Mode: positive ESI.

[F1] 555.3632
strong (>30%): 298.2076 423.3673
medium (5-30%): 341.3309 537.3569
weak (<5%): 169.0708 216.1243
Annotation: Likely formula C29H50N2O8 ([M+H]+, ion C29H51N2O8+). This scan alone may not settle the call. (p = 0.83). RT 423 s.
Assigned peaks: 169.0708 C5H13O6+

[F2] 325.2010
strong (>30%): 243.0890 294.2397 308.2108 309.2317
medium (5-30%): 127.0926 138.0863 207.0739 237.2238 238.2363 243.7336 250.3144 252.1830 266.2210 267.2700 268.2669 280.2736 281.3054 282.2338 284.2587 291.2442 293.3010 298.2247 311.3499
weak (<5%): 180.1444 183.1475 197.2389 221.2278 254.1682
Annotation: The ion is C18H29O5+. This scan alone may not settle the call. Much of the strong signal is not assigned to this ion. RT 393 s.

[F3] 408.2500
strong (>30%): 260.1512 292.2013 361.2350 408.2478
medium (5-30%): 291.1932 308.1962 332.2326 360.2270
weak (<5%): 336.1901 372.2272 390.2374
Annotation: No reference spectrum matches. Candidate ion formulas, none certain: C19H39NO6P+ 0.64; C21H34N3O5+ 0.25. The first would be C19H38NO6P as [M+H]+. If C19H39NO6P+: fragments: 390.2374 C19H37NO5P+, 372.2272 C19H35NO4P+, 360.2270 C18H35NO4P+, 336.1901 C15H31NO5P+, 332.2326 C17H35NO3P+, 308.1962 C14H31NO4P+, 292.2013 C14H31NO3P+, 291.1932 C18H27O3+. RT 402 s.

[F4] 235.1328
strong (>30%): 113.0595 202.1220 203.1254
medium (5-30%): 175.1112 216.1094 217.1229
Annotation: Likely formula C14H18O3 ([M+H]+, ion C14H19O3+). RT 411 s.

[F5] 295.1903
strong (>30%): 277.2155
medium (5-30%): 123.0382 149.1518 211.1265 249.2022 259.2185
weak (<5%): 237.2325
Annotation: The ion is C17H27O4+. This scan alone may not settle the call. Much of the strong signal is not assigned to this ion. RT 418 s.

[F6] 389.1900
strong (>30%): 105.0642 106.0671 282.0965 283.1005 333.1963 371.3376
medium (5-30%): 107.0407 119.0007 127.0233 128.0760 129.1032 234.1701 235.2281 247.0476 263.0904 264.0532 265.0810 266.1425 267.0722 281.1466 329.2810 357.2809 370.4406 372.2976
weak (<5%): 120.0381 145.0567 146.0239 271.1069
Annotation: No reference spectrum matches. Formula: undetermined. Low-mass fragments fit 129.1032 C6H13N2O+, 105.0642 C3H9N2O2+. RT 408 s.

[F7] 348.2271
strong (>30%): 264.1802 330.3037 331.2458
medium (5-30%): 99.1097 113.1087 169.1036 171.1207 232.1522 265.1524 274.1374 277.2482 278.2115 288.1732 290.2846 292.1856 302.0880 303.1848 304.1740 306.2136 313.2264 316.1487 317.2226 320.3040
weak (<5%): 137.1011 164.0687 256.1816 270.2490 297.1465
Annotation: Tentative composition C19H30N3O3+. This scan alone may not settle the call. RT 400 s.

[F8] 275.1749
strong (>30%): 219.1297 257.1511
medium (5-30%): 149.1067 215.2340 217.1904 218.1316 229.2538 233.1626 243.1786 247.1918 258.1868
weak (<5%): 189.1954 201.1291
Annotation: Tentative composition C16H23N2O2+. This ion alone may not settle the call. Much of the strong signal is not assigned to this ion. RT 438 s.

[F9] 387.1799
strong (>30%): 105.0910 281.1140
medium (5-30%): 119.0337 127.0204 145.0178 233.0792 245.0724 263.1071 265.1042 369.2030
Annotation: Tentative composition C22H27O6+. This ion alone may not settle the call. (p = 0.75). RT 439 s.
Assigned peaks: 105.0910 C5H13O2+; 119.0337 C4H7O4+; 233.0792 C13H13O4+ (C9H14O2 lost); 265.1042 C14H17O5+ (C8H10O lost); 281.1140 C18H17O3+ (C4H10O3 lost)

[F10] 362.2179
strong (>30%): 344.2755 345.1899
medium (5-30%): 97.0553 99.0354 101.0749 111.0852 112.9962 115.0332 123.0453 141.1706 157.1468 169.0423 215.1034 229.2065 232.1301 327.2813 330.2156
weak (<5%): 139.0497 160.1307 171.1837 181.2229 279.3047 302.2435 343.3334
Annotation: The ion is C17H32NO7+. This scan alone may not settle the call. RT 387 s.

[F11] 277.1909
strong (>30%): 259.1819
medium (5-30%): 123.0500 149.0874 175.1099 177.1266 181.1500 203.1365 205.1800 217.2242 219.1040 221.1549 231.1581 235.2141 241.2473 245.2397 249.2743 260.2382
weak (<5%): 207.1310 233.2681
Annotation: Tentative composition C16H25N2O2+. (p = 0.66). RT 373 s.
Assigned peaks: 175.1099 C12H15O+ (C4H10N2O lost); 177.1266 C12H17O+ (C4H8N2O lost); 221.1549 C14H21O2+ (C2H4N2 lost); 259.1819 C16H23N2O+ (H2O lost)

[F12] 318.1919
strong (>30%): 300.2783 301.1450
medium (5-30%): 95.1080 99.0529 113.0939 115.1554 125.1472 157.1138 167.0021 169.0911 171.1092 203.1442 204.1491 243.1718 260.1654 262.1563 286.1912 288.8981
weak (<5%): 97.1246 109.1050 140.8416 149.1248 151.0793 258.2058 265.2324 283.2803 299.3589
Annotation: Tentative composition C15H28NO6+. This scan alone may not settle the call. Much of the strong signal is not assigned to this ion. RT 401 s.

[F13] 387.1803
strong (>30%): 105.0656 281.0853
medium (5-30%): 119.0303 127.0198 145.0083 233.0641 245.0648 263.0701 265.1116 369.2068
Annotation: Likely formula C22H26O6 ([M+H]+, ion C22H27O6+). Much of the strong signal is not assigned to this ion. RT 379 s.

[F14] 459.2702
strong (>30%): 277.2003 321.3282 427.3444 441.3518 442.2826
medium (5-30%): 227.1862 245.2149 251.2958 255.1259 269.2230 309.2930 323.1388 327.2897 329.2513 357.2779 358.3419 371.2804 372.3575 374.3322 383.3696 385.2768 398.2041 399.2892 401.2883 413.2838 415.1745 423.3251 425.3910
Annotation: The ion is C22H39N2O8+. This ion alone may not settle the call. Much of the strong signal is not assigned to this ion. RT 430 s.

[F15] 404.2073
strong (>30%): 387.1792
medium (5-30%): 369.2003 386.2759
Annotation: The ion is C22H30NO6+. This scan alone may not settle the call. (p = 0.92). RT 380 s.
Assigned peaks: 387.1792 C22H27O6+ (NH3 lost)

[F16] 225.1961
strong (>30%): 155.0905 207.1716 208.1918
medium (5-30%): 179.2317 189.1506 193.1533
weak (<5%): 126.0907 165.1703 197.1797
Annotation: The ion is C13H25N2O+. This scan alone may not settle the call. Much of the strong signal is not assigned to this ion. RT 389 s.

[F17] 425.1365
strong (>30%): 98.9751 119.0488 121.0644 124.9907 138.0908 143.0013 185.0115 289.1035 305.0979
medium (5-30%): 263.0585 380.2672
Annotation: Tentative composition C22H26KO6+. This ion alone may not settle the call. RT 445 s.

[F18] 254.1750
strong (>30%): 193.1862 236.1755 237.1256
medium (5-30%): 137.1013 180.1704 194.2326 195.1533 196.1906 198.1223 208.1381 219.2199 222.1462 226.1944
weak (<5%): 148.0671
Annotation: The ion is C14H24NO3+. This scan alone may not settle the call. Much of the strong signal is not assigned to this ion. RT 384 s.

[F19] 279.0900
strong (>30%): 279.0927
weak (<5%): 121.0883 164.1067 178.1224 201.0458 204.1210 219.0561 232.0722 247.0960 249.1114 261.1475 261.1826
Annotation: Reads as calcium adduct ion (CaC10H22NO3Cl+). (p = 0.51). RT 405 s.

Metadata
Source: Homo sapiens
Instrument: LTQ Orbitrap Velos
Study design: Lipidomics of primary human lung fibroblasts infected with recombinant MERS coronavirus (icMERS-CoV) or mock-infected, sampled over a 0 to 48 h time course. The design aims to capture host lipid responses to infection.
Time: 36 h
Treatment: icMERS-CoV infection
Method: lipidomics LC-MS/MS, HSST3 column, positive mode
Material: primary lung fibroblasts
Dataset: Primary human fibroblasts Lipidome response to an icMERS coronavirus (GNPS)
